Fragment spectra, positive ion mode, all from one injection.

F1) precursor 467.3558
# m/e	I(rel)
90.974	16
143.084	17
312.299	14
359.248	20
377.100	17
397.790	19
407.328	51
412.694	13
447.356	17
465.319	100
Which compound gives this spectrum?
Best ion formula, uncertain: C31H47O3+. A better scan would help confirm this. Much of the strong signal is not assigned to this ion. RT 467 s.

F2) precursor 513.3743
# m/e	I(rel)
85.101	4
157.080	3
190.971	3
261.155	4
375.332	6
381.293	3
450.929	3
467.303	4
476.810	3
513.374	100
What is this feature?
Ion formula C27H54NaO7+; adduct and structure open. Another ion of the same compound would help confirm this. RT 469 s.

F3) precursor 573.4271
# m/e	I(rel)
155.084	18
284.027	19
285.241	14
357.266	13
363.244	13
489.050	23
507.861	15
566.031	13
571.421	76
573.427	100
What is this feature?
Best ion formula, uncertain: C30H62NaO8+. Another ion of the same compound would help confirm this. RT 478 s.

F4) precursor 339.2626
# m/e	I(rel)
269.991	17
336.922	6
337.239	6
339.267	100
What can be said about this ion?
Best ion formula, uncertain: C22H36NaO+. Another ion of the same compound would help confirm this. RT 494 s.

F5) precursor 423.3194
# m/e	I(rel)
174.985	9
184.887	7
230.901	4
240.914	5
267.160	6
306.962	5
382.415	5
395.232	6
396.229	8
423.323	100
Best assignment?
Best ion formula, uncertain: C27H44NaO2+. Another ion of the same compound would help confirm this. RT 489 s.

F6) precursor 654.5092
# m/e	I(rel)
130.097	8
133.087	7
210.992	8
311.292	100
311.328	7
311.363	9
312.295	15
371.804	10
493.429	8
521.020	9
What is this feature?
Tentatively CCCCCCCCCCCCCCCCCC(=O)OCCOCCOCCOCCOCCOCCOCCOCCO or a related isomer (C34H68O10, [M+NH4]+). A better scan would help confirm this. RT 487 s.
Peaks:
m/z 311.292 C20H39O2+
m/z 311.328 C21H43O+
m/z 493.429 C31H57O4+ (C3H15NO6 lost)
Chance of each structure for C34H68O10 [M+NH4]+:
CCCCCCCCCCCCCCCCCC(=O)OCCOCCOCCOCCOCCOCCOCCOCCO (63%)
other (37%)

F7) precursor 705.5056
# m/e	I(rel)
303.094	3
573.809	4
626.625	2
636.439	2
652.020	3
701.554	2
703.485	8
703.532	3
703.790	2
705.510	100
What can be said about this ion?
Best ion formula, uncertain: C36H74NaO11+. Another ion of the same compound would help confirm this. RT 471 s.

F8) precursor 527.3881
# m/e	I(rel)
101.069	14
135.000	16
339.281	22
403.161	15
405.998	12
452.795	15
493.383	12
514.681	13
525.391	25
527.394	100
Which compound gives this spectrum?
Best ion formula, uncertain: C28H56NaO7+. Another ion of the same compound would help confirm this. RT 493 s.

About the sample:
Species: Homo sapiens
Acquired on: maXis
Preparation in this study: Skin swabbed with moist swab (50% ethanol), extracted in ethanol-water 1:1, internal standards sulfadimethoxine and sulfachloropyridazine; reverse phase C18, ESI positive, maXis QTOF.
Extract: ethanol-water 1:1
Clinical group: healthy
Material: facial skin swab
Method: C18 reverse phase, ESI positive, maXis
Data set: Shiseido skin samples
Tags: skin, beauty products
